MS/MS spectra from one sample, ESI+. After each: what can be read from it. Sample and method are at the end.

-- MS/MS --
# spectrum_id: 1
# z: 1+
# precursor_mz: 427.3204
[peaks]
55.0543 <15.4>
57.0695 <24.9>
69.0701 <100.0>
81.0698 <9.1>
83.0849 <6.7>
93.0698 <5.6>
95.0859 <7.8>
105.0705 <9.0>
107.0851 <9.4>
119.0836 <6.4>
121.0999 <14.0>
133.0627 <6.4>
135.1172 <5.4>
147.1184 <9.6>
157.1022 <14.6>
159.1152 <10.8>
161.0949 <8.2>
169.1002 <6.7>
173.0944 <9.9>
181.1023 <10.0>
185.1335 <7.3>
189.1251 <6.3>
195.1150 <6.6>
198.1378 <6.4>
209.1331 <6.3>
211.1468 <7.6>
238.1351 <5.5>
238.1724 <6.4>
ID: Tentative composition C28H43O3+. Elutes at 12.6 min.
Peak formulas, by exact mass: 55.0543 = C4H7+; 57.0695 = C4H9+; 69.0701 = C5H9+; 81.0698 = C6H9+; 83.0849 = C6H11+; 93.0698 = C7H9+; 95.0859 = C7H11+; 105.0705 = C8H9+; 107.0851 = C8H11+; 135.1172 = C10H15+; 161.0949 = C11H13O+; 169.1002 = C13H13+; 209.1331 = C16H17+; 211.1468 = C16H19+

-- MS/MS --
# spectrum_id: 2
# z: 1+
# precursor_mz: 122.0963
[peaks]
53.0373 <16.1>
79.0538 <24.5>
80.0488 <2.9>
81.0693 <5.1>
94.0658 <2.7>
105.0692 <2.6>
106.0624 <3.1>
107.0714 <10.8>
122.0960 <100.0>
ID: The ion is C8H12N+. Likely class: Pyridines and derivatives. A better scan would help confirm this. Elutes at 12.5 min.
Peak formulas, by exact mass: 79.0538 = C6H7+ (loss of C2H5N); 80.0488 = C5H6N+ (loss of C3H6); 81.0693 = C6H9+ (loss of C2H3N); 94.0658 = C6H8N+ (loss of C2H4); 105.0692 = C8H9+ (loss of NH3); 122.0960 = C8H12N+ precursor

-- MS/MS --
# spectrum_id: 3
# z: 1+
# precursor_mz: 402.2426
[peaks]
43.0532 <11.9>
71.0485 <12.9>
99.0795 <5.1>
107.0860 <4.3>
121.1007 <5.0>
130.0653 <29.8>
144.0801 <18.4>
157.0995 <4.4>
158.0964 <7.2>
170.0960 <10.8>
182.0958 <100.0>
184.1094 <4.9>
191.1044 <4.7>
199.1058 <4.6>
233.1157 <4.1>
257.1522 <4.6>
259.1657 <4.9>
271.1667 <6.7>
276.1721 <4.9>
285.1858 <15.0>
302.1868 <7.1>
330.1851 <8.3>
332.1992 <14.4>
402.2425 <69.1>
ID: Tentative composition C27H32NO2+. Elutes at 12.5 min.
Ranked candidates for C27H33NO3 [M+H-H2O]+: 13-Desoxypaxilline, CC(C)(O)C1OC2CCC3(C)C(CCC4Cc5c([nH]c6ccccc56)C43C)C2=CC1=O (8%); C=C(C)C1OC2CCC3(C)C(O)(CCC4Cc5c([nH]c6ccccc56)C43C)C2=CC1O (4%); something else (88%)
Peak formulas, by exact mass: 43.0532 = C3H7+; 71.0485 = C4H7O+; 99.0795 = C6H11O+; 107.0860 = C8H11+; 121.1007 = C9H13+; 130.0653 = C9H8N+; 144.0801 = C10H10N+; 158.0964 = C11H12N+; 170.0960 = C12H12N+; 182.0958 = C13H12N+; 257.1522 = C17H21O2+; 330.1851 = C23H24NO+ (loss of C4H8O); 332.1992 = C23H26NO+ (loss of C4H6O); 402.2425 = C27H32NO2+ precursor

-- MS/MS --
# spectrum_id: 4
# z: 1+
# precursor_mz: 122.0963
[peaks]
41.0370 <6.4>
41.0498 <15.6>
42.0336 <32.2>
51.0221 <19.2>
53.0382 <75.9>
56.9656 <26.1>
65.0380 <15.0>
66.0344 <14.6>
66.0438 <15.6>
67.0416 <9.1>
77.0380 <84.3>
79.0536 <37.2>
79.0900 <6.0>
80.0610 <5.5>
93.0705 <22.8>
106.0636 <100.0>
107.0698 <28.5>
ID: The ion is C8H12N+. Elutes at 12.5 min.
Peak formulas, by exact mass: 42.0336 = C2H4N+ (loss of C6H8); 51.0221 = C4H3+ (loss of C4H9N); 53.0382 = C4H5+ (loss of C4H7N); 65.0380 = C5H5+ (loss of C3H7N); 66.0344 = C4H4N+ (loss of C4H8); 77.0380 = C6H5+ (loss of C2H7N); 79.0536 = C6H7+ (loss of C2H5N); 93.0705 = C7H9+ (loss of CH3N)

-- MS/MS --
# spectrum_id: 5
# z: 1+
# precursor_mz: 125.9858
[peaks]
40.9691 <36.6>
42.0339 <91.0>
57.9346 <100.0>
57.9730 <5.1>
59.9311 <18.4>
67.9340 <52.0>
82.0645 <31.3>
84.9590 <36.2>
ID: Likely inorganic or metal-containing ion. Elutes at 12.6 min.

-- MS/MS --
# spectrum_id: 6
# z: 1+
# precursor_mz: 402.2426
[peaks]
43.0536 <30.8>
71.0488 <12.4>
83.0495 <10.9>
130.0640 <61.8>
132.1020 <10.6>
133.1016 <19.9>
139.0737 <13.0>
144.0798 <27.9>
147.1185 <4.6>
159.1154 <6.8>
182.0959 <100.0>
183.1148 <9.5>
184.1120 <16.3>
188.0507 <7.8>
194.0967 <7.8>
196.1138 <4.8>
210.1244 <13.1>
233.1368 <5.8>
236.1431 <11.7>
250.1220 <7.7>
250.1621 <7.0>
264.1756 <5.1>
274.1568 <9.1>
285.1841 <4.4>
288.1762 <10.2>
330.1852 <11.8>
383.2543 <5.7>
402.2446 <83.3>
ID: By mass alone: 132.1020 C6H14NO2+, 83.0495 C5H7O+, 71.0488 C4H7O+, 43.0536 C3H7+. Elutes at 12.5 min.

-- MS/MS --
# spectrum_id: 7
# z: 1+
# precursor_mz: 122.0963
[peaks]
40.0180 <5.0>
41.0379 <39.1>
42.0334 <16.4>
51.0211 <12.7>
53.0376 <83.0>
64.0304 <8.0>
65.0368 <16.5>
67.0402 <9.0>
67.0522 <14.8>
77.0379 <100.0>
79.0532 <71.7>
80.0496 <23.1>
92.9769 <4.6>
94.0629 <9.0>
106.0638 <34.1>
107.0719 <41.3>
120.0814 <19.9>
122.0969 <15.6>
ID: The ion is C8H12N+. A better scan would help confirm this. Elutes at 12.5 min.
Peak formulas, by exact mass: 40.0180 = C2H2N+ (loss of C6H10); 41.0379 = C3H5+ (loss of C5H7N); 42.0334 = C2H4N+ (loss of C6H8); 53.0376 = C4H5+ (loss of C4H7N); 77.0379 = C6H5+ (loss of C2H7N); 79.0532 = C6H7+ (loss of C2H5N); 80.0496 = C5H6N+ (loss of C3H6); 107.0719 = C7H9N+•; 122.0969 = C8H12N+ precursor

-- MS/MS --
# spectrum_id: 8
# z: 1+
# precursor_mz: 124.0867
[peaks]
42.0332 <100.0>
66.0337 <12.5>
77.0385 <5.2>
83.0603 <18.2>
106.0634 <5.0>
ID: Likely formula C6H9N3 ([M+H]+, ion C6H10N3+). Elutes at 12.3 min.
Ranked candidates for C6H9N3 [M+H]+: 2,4,6-trimethyl-1,3,5-triazine, Cc1nc(C)nc(C)n1 (31%); something else (69%)
Peak formulas, by exact mass: 42.0332 = C2H4N+ (loss of C4H6N2); 66.0337 = C4H4N+ (loss of C2H6N2); 83.0603 = C4H7N2+ (loss of C2H3N)

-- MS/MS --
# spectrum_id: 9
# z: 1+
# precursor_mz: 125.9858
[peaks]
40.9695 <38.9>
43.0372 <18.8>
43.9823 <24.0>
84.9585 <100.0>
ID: Likely inorganic or metal-containing ion. Elutes at 12.4 min.

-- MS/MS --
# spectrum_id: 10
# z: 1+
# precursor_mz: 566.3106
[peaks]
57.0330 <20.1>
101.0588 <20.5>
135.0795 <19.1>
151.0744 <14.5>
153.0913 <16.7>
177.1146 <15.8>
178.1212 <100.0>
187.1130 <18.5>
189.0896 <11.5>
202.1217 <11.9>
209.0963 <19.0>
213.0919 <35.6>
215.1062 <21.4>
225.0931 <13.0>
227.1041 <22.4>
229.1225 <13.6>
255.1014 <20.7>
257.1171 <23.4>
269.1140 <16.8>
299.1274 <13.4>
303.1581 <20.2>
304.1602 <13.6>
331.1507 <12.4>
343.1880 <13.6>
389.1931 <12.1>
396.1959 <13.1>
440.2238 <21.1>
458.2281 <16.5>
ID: By mass alone: 153.0913 C9H13O2+, 57.0330 C3H5O+. Elutes at 12.6 min.

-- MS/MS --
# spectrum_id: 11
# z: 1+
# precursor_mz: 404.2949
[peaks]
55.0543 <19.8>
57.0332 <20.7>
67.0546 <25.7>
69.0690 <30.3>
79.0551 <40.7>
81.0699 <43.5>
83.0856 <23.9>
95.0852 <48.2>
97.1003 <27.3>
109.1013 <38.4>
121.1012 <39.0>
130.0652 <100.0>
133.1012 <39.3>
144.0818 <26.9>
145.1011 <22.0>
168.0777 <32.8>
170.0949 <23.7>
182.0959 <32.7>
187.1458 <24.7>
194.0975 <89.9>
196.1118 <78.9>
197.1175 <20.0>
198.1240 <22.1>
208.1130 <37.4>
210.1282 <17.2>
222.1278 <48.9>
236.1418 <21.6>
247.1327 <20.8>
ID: By mass alone: 145.1011 C11H13+, 133.1012 C10H13+, 130.0652 C9H8N+, 121.1012 C9H13+, 109.1013 C8H13+, 97.1003 C7H13+, 95.0852 C7H11+, 83.0856 C6H11+, 81.0699 C6H9+, 67.0546 C5H7+, 57.0332 C3H5O+, 55.0543 C4H7+. Elutes at 12.4 min.

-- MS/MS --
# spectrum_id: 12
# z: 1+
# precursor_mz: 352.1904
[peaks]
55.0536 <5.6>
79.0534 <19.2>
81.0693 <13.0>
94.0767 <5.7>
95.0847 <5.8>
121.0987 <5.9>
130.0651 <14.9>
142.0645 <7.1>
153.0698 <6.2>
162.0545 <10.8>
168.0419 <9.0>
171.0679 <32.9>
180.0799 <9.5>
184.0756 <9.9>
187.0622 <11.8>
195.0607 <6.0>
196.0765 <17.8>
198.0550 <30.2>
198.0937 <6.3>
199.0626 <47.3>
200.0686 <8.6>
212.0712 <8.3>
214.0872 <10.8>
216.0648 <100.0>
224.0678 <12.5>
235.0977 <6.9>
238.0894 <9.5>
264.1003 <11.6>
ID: Tentative composition C22H26NO3+. Elutes at 12.4 min.
Peak formulas, by exact mass: 55.0536 = C4H7+; 79.0534 = C6H7+; 81.0693 = C6H9+; 95.0847 = C7H11+; 130.0651 = C9H8N+; 142.0645 = C10H8N+; 153.0698 = C12H9+; 162.0545 = C9H8NO2+; 171.0679 = C11H9NO+•; 180.0799 = C13H10N+; 184.0756 = C12H10NO+; 187.0622 = C11H9NO2+•; 198.0550 = C12H8NO2+; 199.0626 = C12H9NO2+•; 212.0712 = C13H10NO2+; 216.0648 = C12H10NO3+; 264.1003 = C17H14NO2+ (loss of C5H12O)

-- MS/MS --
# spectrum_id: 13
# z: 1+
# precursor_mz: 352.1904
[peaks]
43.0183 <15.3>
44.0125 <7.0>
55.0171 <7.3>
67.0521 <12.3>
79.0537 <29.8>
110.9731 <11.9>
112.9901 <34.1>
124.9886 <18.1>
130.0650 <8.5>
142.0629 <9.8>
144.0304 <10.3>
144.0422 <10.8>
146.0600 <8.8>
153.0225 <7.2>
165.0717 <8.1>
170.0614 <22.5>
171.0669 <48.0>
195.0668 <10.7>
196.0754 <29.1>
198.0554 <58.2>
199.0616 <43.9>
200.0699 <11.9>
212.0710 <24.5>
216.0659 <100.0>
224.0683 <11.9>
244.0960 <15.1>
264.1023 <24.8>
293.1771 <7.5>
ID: Tentative composition C22H26NO3+. Elutes at 12.6 min.
Peak formulas, by exact mass: 43.0183 = C2H3O+; 44.0125 = CH2NO+; 55.0171 = C3H3O+; 79.0537 = C6H7+; 130.0650 = C9H8N+; 146.0600 = C9H8NO+; 171.0669 = C11H9NO+•; 195.0668 = C13H9NO+•; 196.0754 = C13H10NO+; 198.0554 = C12H8NO2+; 199.0616 = C12H9NO2+•; 200.0699 = C12H10NO2+; 212.0710 = C13H10NO2+; 216.0659 = C12H10NO3+; 244.0960 = C14H14NO3+; 264.1023 = C17H14NO2+ (loss of C5H12O)

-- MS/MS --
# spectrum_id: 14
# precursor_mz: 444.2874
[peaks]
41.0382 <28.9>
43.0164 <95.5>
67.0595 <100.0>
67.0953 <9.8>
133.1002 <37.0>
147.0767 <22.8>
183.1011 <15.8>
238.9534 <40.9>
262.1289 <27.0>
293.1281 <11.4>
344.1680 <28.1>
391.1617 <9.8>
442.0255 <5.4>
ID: By mass alone: 147.0767 C5H11N2O3+, 41.0382 C3H5+. Elutes at 12.3 min.

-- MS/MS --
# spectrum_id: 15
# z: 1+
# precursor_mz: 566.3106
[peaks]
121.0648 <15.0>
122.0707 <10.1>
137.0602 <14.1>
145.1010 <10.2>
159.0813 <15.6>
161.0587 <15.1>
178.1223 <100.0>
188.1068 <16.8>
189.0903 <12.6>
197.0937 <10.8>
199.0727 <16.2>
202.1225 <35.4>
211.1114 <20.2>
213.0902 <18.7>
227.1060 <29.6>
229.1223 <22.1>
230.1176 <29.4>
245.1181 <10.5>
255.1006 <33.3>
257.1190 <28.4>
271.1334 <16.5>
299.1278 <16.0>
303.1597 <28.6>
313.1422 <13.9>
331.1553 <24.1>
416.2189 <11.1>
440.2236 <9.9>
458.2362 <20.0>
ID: By mass alone: 145.1010 C11H13+, 122.0707 C6H8N3+, 121.0648 C8H9O+. Elutes at 12.6 min.

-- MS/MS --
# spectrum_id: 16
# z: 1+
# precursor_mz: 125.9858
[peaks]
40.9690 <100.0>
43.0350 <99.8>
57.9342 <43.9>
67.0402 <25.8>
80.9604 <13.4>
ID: Likely inorganic or metal-containing ion. A better scan would help confirm this. Elutes at 12.4 min.

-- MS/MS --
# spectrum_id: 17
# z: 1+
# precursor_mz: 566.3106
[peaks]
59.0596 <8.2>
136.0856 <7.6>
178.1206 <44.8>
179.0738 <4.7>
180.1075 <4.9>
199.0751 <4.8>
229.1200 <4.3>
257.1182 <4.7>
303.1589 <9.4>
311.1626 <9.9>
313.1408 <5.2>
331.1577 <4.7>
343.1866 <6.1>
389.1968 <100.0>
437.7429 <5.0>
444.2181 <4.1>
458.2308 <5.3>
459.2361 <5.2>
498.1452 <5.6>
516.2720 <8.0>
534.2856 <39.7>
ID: Mass differences fit CH4O to 534.2856. Candidate ion formulas, none certain: C28H49NNaO7S+ (score 0.19, explains 81%). Elutes at 12.6 min.

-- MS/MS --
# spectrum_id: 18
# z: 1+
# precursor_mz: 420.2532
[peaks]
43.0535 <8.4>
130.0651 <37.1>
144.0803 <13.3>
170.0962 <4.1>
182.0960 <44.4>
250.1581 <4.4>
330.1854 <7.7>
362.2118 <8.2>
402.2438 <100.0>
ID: Likely formula C27H33NO3 ([M+H]+, ion C27H34NO3+). Elutes at 12.4 min.

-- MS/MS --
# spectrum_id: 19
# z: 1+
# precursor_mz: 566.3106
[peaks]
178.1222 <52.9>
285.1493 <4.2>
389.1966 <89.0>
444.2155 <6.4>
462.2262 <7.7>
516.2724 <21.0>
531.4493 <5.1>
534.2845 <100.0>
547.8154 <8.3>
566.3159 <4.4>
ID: Mass differences fit CH4O to 534.2845. Candidate ion formulas, none certain: C33H44NO7+ (score 0.59, explains 65%); C28H49NNaO7S+ (score 0.19, explains 73%). Under C33H44NO7+: fragments: 534.2845 C32H40NO6+, 516.2724 C32H38NO5+, 462.2262 C28H32NO5+, 389.1966 C22H29O6+, 178.1222 C11H16NO+. Elutes at 12.6 min.

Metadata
Organism or sample type: Aspergillus section Flavi
Mass spectrometer: Agilent Quadrupole Time-of-Flight LC/MS
Time: 7 days
Medium: Czapek yeast agar (CYA)
Extract: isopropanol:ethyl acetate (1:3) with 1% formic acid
Material: agar culture plugs
Study: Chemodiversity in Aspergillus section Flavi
